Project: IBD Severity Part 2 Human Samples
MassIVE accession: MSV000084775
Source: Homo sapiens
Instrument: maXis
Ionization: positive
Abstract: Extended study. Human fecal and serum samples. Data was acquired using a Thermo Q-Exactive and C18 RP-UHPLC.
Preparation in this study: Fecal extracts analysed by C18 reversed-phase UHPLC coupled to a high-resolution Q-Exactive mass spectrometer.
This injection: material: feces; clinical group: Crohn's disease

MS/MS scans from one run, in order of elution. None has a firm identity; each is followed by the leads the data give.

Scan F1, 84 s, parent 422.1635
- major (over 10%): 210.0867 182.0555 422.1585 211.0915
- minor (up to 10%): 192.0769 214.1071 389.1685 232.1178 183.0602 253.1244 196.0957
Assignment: C19H25ClN5O4+; most likely C19H24ClN5O4 as [M+H]+. No structure assigned. Likely class: Diazinanes. Confidence 0.84.
Possible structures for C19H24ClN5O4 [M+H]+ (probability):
- O=c1n(CCCN2CCN(c3ccc(O)c(Cl)c3)CC2)nc2n1C=CC(O)C2O 0.50
- other 0.50

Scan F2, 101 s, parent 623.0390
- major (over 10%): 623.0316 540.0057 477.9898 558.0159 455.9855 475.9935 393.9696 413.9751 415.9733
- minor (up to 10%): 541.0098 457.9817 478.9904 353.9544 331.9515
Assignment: Reads as inorganic or metal-containing ion. A better scan would help confirm this. Confidence 0.75.

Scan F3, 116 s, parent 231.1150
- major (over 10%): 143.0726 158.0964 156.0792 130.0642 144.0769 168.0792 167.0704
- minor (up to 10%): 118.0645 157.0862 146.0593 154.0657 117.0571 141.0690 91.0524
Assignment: Likely Tetrahydroharman-3-carboxylic acid, CC1NC(C(=O)O)Cc2c1[nH]c1ccccc21 (C13H14N2O2, [M+H]+). Likely class: Harmala alkaloids. Confidence 0.84.
Peak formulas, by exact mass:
- 91.0524 C7H7+ loss of C6H8N2O2
- 118.0645 C8H8N+ loss of C5H7NO2
- 130.0642 C9H8N+ indolylmethyl (quinolinium)
- 141.0690 C11H9+ loss of C2H6N2O2
- 146.0593 C9H8NO+ loss of C4H7NO
- 154.0657 C11H8N+ loss of C2H7NO2
- 156.0792 C11H10N+ loss of C2H5NO2
- 158.0964 C11H12N+ loss of C2H3NO2
- 168.0792 C12H10N+ loss of CH5NO2
Possible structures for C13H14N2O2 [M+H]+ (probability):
- Tetrahydroharman-3-carboxylic acid, CC1NC(C(=O)O)Cc2c1[nH]c1ccccc21 0.84
- other 0.16

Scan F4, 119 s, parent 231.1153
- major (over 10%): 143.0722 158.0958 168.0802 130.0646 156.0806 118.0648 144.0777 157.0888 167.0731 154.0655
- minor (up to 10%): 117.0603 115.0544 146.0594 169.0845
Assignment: Tentatively Tetrahydroharman-3-carboxylic acid, CC1NC(C(=O)O)Cc2c1[nH]c1ccccc21 or a related isomer (C13H14N2O2, [M+H]+). A better scan would help confirm this. Confidence 0.59.
Peak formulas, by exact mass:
- 115.0544 C9H7+ loss of C4H8N2O2
- 118.0648 C8H8N+ loss of C5H7NO2
- 130.0646 C9H8N+ loss of C4H7NO2
- 146.0594 C9H8NO+ loss of C4H7NO
- 154.0655 C11H8N+ loss of C2H7NO2
- 156.0806 C11H10N+ loss of C2H5NO2
- 158.0958 C11H12N+ loss of C2H3NO2
- 168.0802 C12H10N+ loss of CH5NO2
Possible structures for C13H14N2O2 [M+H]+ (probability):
- Tetrahydroharman-3-carboxylic acid, CC1NC(C(=O)O)Cc2c1[nH]c1ccccc21 0.46
- other 0.54

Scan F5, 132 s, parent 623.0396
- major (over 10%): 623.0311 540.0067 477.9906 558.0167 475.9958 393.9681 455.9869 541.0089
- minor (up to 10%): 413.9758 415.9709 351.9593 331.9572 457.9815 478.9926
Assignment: Reads as inorganic or metal-containing ion. A better scan would help confirm this. Confidence 0.69.

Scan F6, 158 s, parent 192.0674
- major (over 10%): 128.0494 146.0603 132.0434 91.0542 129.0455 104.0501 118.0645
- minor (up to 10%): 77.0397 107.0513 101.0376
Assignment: Likely calcium adduct ion: CaC7H12N4+. Confidence 0.59.

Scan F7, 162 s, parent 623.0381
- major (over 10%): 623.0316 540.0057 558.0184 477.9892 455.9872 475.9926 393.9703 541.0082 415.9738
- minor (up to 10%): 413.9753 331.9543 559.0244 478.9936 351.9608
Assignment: Reads as inorganic or metal-containing ion. A better scan would help confirm this. Confidence 0.77.

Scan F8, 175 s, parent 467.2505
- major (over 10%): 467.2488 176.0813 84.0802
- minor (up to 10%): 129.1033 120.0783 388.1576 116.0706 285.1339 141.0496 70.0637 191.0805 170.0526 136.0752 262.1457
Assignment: C22H35N4O7+; most likely C22H34N4O7 as [M+H]+. No structure assigned. Likely class: Polypeptides. A better scan would help confirm this. Confidence 0.83.
Peak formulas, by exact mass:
- 70.0637 C4H8N+
- 84.0802 C5H10N+
- 116.0706 C5H10NO2+
- 120.0783 C8H10N+
- 129.1033 C6H13N2O+
- 136.0752 C8H10NO+
- 141.0496 C2H9N2O5+
- 176.0813 C9H10N3O+
- 191.0805 C10H11N2O2+
- 285.1339 C14H21O6+ loss of C8H14N4O
- 467.2488 C22H35N4O7+ (precursor)
Possible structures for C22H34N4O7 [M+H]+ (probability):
- CC(C)CC(NC(=O)C(NC(=O)C(N)Cc1ccccc1)C(C)O)C(=O)NC(CO)C(=O)O (in silico) 0.13
- CCC(C)C(NC(=O)C(NC(=O)C(N)Cc1ccccc1)C(C)O)C(=O)NC(CO)C(=O)O (in silico) 0.05
- other 0.82

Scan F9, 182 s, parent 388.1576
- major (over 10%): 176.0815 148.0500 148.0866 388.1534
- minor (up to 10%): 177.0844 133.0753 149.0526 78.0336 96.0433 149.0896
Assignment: [M+H]+ of C19H22ClN5O2; best candidate, uncertain: 4'-hydroxytrazodone, O=c1n(CCCN2CCN(c3ccc(O)c(Cl)c3)CC2)nc2ccccn12. Likely class: Diazinanes. Confidence 0.63.
Possible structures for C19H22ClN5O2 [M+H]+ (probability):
- 4'-hydroxytrazodone, O=c1n(CCCN2CCN(c3ccc(O)c(Cl)c3)CC2)nc2ccccn12 0.63
- O=c1n(CCC[N+]2([O-])CCN(c3cccc(Cl)c3)CC2)nc2ccccn12 0.04
- other 0.33

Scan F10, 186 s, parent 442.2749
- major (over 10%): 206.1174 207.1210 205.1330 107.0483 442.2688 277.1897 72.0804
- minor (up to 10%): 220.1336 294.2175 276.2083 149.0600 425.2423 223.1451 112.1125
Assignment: C25H36N3O4+; most likely C25H35N3O4 as [M+H]+. No structure assigned. Likely class: Phenols. Confidence 0.87.
Peak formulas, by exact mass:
- 72.0804 C4H10N+
- 107.0483 C7H7O+
- 149.0600 C9H9O2+
- 205.1330 C12H17N2O+
- 206.1174 C12H16NO2+
- 220.1336 C13H18NO2+
- 276.2083 C16H26N3O+ loss of C9H10O3
- 277.1897 C16H25N2O2+ loss of C9H11NO2
- 425.2423 C25H33N2O4+ loss of NH3
Possible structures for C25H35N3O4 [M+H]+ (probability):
- NCCCCN(CCCNC(=O)CCc1ccc(O)cc1)C(=O)CCc1ccc(O)cc1 (in silico) 0.11
- O=C(CCc1ccc(O)cc1)NCCCCNCCCNC(=O)CCc1ccc(O)cc1 (in silico) 0.05
- other 0.84

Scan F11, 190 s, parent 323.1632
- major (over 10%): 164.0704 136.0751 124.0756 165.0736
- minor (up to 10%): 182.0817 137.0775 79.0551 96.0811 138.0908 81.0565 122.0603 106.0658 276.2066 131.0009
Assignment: Ion formula probably C16H23N2O5+. A better scan would help confirm this. Confidence 0.89.
Peak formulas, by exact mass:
- 79.0551 C6H7+
- 96.0811 C6H10N+
- 124.0756 C7H10NO+ loss of C9H13NO4
- 136.0751 C8H10NO+ loss of C8H13NO4
- 138.0908 C8H12NO+ loss of C8H11NO4
- 164.0704 C9H10NO2+ loss of C7H13NO3
- 182.0817 C9H12NO3+ loss of C7H11NO2

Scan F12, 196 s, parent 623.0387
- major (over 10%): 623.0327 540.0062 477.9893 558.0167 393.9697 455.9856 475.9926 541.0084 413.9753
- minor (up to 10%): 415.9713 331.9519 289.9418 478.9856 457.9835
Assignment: Reads as inorganic or metal-containing ion. A better scan would help confirm this. Confidence 0.76.

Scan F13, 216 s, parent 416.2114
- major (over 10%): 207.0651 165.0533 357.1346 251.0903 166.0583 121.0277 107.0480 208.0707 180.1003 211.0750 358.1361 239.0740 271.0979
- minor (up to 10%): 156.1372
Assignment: Ion formula probably C23H30NO6+. Confidence 0.55.
Peak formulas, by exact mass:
- 107.0480 C7H7O+
- 121.0277 C7H5O2+
- 156.1372 C9H18NO+
- 165.0533 C9H9O3+
- 180.1003 C10H14NO2+
- 207.0651 C11H11O4+
- 211.0750 C14H11O2+
- 251.0903 C13H15O5+ loss of C10H15NO
- 271.0979 C16H15O4+ loss of C7H15NO2
- 357.1346 C20H21O6+ loss of C3H9N

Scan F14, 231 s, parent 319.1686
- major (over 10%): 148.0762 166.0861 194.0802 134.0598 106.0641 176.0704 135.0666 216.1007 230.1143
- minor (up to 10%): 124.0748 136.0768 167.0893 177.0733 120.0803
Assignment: C17H23N2O4+; most likely C17H22N2O4 as [M+H]+. No structure assigned. Confidence 0.85.
Peak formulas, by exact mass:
- 106.0641 C7H8N+
- 120.0803 C8H10N+ loss of C9H13NO4
- 124.0748 C7H10NO+ loss of C10H13NO3
- 134.0598 C8H8NO+ loss of C9H15NO3
- 136.0768 C8H10NO+ loss of C9H13NO3
- 148.0762 C9H10NO+ loss of C8H13NO3
- 166.0861 C9H12NO2+ loss of C8H11NO2
- 176.0704 C10H10NO2+ loss of C7H13NO2
- 194.0802 C10H12NO3+ loss of C7H11NO
- 216.1007 C13H14NO2+ loss of C4H9NO2
- 230.1143 C14H16NO2+ loss of C3H7NO2

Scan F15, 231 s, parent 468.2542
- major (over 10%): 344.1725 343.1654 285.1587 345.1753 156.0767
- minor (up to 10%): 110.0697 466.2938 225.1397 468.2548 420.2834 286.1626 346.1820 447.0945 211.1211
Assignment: Ion formula probably C26H34N3O5+. A better scan would help confirm this. Confidence 0.70.
Peak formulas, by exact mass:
- 110.0697 C5H8N3+
- 156.0767 C6H10N3O2+
- 225.1397 C15H17N2+
- 285.1587 C17H21N2O2+ loss of C9H13NO3

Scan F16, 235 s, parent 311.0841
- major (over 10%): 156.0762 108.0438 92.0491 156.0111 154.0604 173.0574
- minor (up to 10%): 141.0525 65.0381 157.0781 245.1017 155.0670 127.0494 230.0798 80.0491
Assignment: [M+H]+ of C12H14N4O4S; best candidate, uncertain: Sulfadimethoxine, COc1cc(NS(=O)(=O)c2ccc(N)cc2)nc(OC)n1. Likely class: Benzene and substituted derivatives. A better scan would help confirm this. Confidence 0.67.
Peak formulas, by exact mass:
- 65.0381 C5H5+
- 80.0491 C5H6N+
- 92.0491 C6H6N+
- 108.0438 C6H6NO+
- 127.0494 C5H7N2O2+ loss of C7H8N2O2S
- 154.0604 C6H8N3O2+ loss of C6H7NO2S
- 156.0111 C6H6NO2S+ loss of C6H9N3O2
- 156.0762 C6H10N3O2+ loss of C6H5NO2S
- 245.1017 C12H13N4O2+ loss of H2O2S
Possible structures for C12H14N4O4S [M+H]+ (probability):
- Sulfadimethoxine, COc1cc(NS(=O)(=O)c2ccc(N)cc2)nc(OC)n1 0.67
- Sulfadoxine, COc1ncnc(NS(=O)(=O)c2ccc(N)cc2)c1OC 0.07
- sulphamoprine, COc1cc(OC)nc(NS(=O)(=O)c2ccc(N)cc2)n1 0.05
- other 0.21

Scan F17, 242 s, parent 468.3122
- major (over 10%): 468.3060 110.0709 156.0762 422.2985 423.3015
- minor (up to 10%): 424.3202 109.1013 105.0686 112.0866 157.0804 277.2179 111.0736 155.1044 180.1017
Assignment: Ion formula C24H42N3O6+; adduct and structure open. A better scan would help confirm this. Confidence 0.92.
Peak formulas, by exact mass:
- 105.0686 C8H9+
- 109.1013 C8H13+
- 110.0709 C5H8N3+
- 112.0866 C5H10N3+
- 156.0762 C6H10N3O2+
- 277.2179 C18H29O2+ loss of C6H13N3O4
- 422.2985 C23H40N3O4+ loss of CH2O2
- 468.3060 C24H42N3O6+ (precursor)
Possible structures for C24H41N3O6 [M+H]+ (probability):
- O=C(O)CCCCCCCCCCCCCCCC(O)C(=O)NC(Cc1cnc[nH]1)C(=O)O (in silico) 0.08
- CCCCCCCCC1OOC(CCCCCCCC(=O)NC(Cc2cnc[nH]2)C(=O)O)O1 (in silico) 0.04
- other 0.88

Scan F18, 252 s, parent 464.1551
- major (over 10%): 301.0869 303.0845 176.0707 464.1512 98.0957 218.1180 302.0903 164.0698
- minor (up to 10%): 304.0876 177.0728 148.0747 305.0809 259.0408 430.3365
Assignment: [M+H]+ of C23H27Cl2N3O3; best candidate, uncertain: O=C1CCc2ccc(OCCCCN3CCN(c4ccc(O)c(Cl)c4Cl)CC3)cc2N1. Likely class: Diazinanes. A better scan would help confirm this. Confidence 0.54.
Peak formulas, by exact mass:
- 98.0957 C6H12N+
- 148.0747 C9H10NO+
- 164.0698 C9H10NO2+
- 176.0707 C10H10NO2+
- 218.1180 C13H16NO2+
- 259.0408 C11H13Cl2N2O+
- 301.0869 C14H19Cl2N2O+ loss of C9H9NO2
- 303.0845 C16H16ClN2O2+ loss of C7H12ClNO
- 464.1512 C23H28Cl2N3O3+ (precursor)
Possible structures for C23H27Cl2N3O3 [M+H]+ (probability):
- O=C1CCc2ccc(OCCCCN3CCN(c4ccc(O)c(Cl)c4Cl)CC3)cc2N1 0.54
- O=C1CCc2ccc(OCCCCN3CC[N+]([O-])(c4cccc(Cl)c4Cl)CC3)cc2N1 0.05
- O=C1CCc2ccc(OCCCC[N+]3([O-])CCN(c4cccc(Cl)c4Cl)CC3)cc2N1 0.04
- other 0.37

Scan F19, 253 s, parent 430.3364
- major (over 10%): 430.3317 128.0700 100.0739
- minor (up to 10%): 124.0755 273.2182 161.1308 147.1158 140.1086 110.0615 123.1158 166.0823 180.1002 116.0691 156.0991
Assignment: Ion formula probably C27H44NO3+. A better scan would help confirm this. Confidence 0.82.
Peak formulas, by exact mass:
- 100.0739 C5H10NO+
- 116.0691 C5H10NO2+
- 123.1158 C9H15+
- 124.0755 C7H10NO+
- 128.0700 C6H10NO2+
- 147.1158 C11H15+
- 161.1308 C12H17+
- 180.1002 C10H14NO2+
- 273.2182 C19H29O+ loss of C8H15NO2
- 430.3317 C27H44NO3+ (precursor)

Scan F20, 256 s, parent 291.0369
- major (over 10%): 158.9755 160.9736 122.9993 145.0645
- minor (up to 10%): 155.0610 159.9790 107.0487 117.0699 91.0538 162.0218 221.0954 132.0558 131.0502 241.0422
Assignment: Likely calcium adduct ion: CaC7H13N3O7+. Confidence 0.51.

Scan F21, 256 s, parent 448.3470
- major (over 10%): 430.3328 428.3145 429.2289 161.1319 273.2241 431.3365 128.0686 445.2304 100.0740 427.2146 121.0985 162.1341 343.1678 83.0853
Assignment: Ion formula probably C27H46NO4+. Confidence 0.59.
Peak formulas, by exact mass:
- 83.0853 C6H11+
- 100.0740 C5H10NO+
- 128.0686 C6H10NO2+
- 161.1319 C12H17+
- 430.3328 C27H44NO3+ loss of H2O

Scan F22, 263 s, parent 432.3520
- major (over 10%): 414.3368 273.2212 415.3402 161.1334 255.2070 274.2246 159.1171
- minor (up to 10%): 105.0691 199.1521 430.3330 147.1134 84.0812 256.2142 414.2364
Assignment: Ion formula probably C27H46NO3+. Confidence 0.84.
Peak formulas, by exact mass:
- 84.0812 C5H10N+
- 105.0691 C8H9+
- 159.1171 C12H15+
- 161.1334 C12H17+
- 255.2070 C19H27+ loss of C8H19NO3
- 273.2212 C19H29O+ loss of C8H17NO2
- 414.3368 C27H44NO2+ loss of H2O

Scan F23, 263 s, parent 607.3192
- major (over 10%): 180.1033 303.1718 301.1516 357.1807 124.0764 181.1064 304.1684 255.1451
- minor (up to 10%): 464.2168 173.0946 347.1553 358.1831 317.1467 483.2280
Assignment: C33H43N4O7+; most likely C33H42N4O7 as [M+H]+. No structure assigned. Likely class: Tetrapyrroles and derivatives. Confidence 0.85.
Peak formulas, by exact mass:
- 124.0764 C7H10NO+
- 173.0946 C12H13O+
- 304.1684 C21H22NO+
- 483.2280 C30H31N2O4+ loss of C3H12N2O3

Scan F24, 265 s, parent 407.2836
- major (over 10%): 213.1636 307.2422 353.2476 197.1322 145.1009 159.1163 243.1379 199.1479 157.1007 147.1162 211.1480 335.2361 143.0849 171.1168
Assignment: [M+H]+ of C24H38O5; best candidate, uncertain: 3-alpha-7-beta-12-keto, CC(CCC(=O)O)C1CCC2C3C(O)CC4CC(O)CCC4(C)C3CC(=O)C12C. Likely class: Steroids and steroid derivatives. A better scan would help confirm this. Confidence 0.68.
Peak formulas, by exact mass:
- 143.0849 C11H11+
- 145.1009 C11H13+
- 147.1162 C11H15+
- 157.1007 C12H13+
- 159.1163 C12H15+
- 171.1168 C13H15+
- 197.1322 C15H17+
- 199.1479 C15H19+
- 211.1480 C16H19+ loss of C8H20O5
- 213.1636 C16H21+ loss of C8H18O5
- 307.2422 C23H31+ loss of CH8O5
- 335.2361 C24H31O+ loss of H8O4
- 353.2476 C24H33O2+ loss of 3 H2O
Possible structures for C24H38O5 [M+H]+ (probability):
- 3-alpha-7-beta-12-keto, CC(CCC(=O)O)C1CCC2C3C(O)CC4CC(O)CCC4(C)C3CC(=O)C12C 0.68
- other 0.32

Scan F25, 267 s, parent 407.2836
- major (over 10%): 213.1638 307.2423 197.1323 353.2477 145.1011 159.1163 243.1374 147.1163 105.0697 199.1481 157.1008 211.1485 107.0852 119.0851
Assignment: [M+H]+ of C24H38O5; best candidate, uncertain: 3-alpha-7-beta-12-keto, CC(CCC(=O)O)C1CCC2C3C(O)CC4CC(O)CCC4(C)C3CC(=O)C12C. Likely class: Steroids and steroid derivatives. A better scan would help confirm this. Confidence 0.66.
Peak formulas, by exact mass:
- 105.0697 C8H9+
- 107.0852 C8H11+
- 119.0851 C9H11+
- 145.1011 C11H13+
- 147.1163 C11H15+
- 157.1008 C12H13+
- 159.1163 C12H15+
- 197.1323 C15H17+
- 199.1481 C15H19+
- 211.1485 C16H19+ loss of C8H20O5
- 213.1638 C16H21+ loss of C8H18O5
- 307.2423 C23H31+ loss of CH8O5
- 353.2477 C24H33O2+ loss of 3 H2O
Possible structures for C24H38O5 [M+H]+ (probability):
- 3-alpha-7-beta-12-keto, CC(CCC(=O)O)C1CCC2C3C(O)CC4CC(O)CCC4(C)C3CC(=O)C12C 0.66
- other 0.34

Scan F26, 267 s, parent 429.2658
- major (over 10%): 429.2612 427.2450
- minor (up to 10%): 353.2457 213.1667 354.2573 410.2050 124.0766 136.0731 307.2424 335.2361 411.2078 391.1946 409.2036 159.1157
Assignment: Ion formula probably C24H38NaO5+. A better scan would help confirm this.

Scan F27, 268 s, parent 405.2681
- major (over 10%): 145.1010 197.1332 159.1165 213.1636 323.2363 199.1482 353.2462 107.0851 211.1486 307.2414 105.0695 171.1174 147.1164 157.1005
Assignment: C24H37O5+; most likely C24H36O5 as [M+H]+. No structure assigned. Likely class: Steroids and steroid derivatives. Confidence 0.74.
Peak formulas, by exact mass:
- 105.0695 C8H9+
- 107.0851 C8H11+
- 145.1010 C11H13+
- 147.1164 C11H15+
- 157.1005 C12H13+
- 159.1165 C12H15+
- 171.1174 C13H15+
- 197.1332 C15H17+
- 199.1482 C15H19+
- 211.1486 C16H19+ loss of C8H18O5
- 213.1636 C16H21+ loss of C8H16O5
- 307.2414 C23H31+ loss of CH6O5
- 323.2363 C23H31O+ loss of CH6O4
Possible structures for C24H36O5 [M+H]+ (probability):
- 7beta-hydroxy-3,12-dioxo-5beta-cholan-24-oate, CC(CCC(=O)O)C1CCC2C3C(O)CC4CC(=O)CCC4(C)C3CC(=O)C12C 0.19
- CC(CCC(=O)O)C1CC(=O)C2=C3CCC4CC(O)CCC4(C)C3CC(O)C21C 0.05
- other 0.76

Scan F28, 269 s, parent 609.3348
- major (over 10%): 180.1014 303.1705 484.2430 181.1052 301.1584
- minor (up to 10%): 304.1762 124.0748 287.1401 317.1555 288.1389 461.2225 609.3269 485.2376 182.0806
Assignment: C33H45N4O7+; most likely C33H44N4O7 as [M+H]+. No structure assigned. Likely class: Tetrapyrroles and derivatives. Confidence 0.85.
Peak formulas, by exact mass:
- 124.0748 C7H10NO+
- 180.1014 C10H14NO2+
- 301.1584 C22H21O+
- 609.3269 C33H45N4O7+ (precursor)
Possible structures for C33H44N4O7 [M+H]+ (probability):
- CCC1=C(C)C(Cc2[nH]c(Cc3[nH]c(CC4NC(=O)C(C)=C4CCO)c(C)c3CCC(=O)O)c(CCC(=O)O)c2C)NC1=O 0.30
- CC=C1C(=O)NC(Cc2[nH]c(Cc3[nH]c(=CC4NC(=O)C(C)C4CC)c(=CO)c3CCC(=O)O)c(CCC(=O)O)c2C)C1C 0.04
- CCC1C(=O)NC(Cc2[nH]c(Cc3[nH]c(C=C4NC(=O)C(C)C4CC)c(C)c3CCC(=O)O)c(CCC(=O)O)c2C)C1=CO 0.04
- other 0.62

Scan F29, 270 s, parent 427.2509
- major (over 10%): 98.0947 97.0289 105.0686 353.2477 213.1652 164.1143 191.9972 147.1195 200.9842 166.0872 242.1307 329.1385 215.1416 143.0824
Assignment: Ion formula probably C24H36NaO5+. A better scan would help confirm this.
